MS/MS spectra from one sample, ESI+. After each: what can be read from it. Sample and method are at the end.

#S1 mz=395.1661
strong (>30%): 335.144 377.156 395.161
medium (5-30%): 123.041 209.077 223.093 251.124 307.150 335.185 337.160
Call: Losses from the precursor: C2H4O2 to 335.144. Retention time: 12.3 min.

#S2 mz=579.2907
strong (>30%): 81.069 [C6H9+] 95.085 [C7H11+] 98.984 [H4O4P+] 155.010 [C3H8O5P+] 337.274
medium (5-30%): 67.054 [C5H7+] 69.069 [C5H9+] 109.100 [C8H13+] 245.226 263.237
Call: Ion formula probably C27H48O11P+. Estimated probability 0.81. Retention time: 12.3 min.

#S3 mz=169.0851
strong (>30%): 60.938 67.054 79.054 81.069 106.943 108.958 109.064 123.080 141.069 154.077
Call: Losses from the precursor: CH2O2 to 123.080, C2H4O2 to 109.064. By mass alone: 123.080 C8H11O+, 109.064 C7H9O+, 81.069 C6H9+, 79.054 C6H7+, 67.054 C5H7+. Retention time: 12.3 min.

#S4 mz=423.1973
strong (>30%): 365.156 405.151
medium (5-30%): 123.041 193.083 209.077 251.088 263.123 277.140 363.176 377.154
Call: Ion formula probably C20H32NaO8+. Retention time: 12.3 min.

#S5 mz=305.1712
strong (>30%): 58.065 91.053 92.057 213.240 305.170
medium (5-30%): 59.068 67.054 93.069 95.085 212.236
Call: Ion formula probably C16H26NaO4+. A better scan would help confirm this. Retention time: 12.4 min.

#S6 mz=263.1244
strong (>30%): 263.125 [precursor]
medium (5-30%): 55.054 [C4H7+] 67.054 [C5H7+] 81.069 [C6H9+] 93.069 [C7H9+] 95.085 [C7H11+] 105.069 [C8H9+] 107.085 [C8H11+] 109.100 [C8H13+] 119.085 [C9H11+]
Call: C13H20NaO4+; most likely C13H20O4 as [M+Na]+. No structure assigned. Estimated probability 0.89. Retention time: 12.4 min.

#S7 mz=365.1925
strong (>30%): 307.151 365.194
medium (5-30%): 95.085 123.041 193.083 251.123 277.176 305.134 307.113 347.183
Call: By mass alone: 95.085 C7H11+. Formula candidates: C18H30NaO6+ (score 0.21, explains 75%). Retention time: 12.4 min.

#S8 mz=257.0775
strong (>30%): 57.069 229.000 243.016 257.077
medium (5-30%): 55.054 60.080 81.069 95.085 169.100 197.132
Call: By mass alone: 95.085 C7H11+, 81.069 C6H9+, 60.080 C3H10N+, 57.069 C4H9+, 55.054 C4H7+. Retention time: 12.4 min.

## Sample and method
Mass spectrometer: Orbitrap Fusion Lumos
Run type: blank
Method: C18 HSS T3, positive mode
Project: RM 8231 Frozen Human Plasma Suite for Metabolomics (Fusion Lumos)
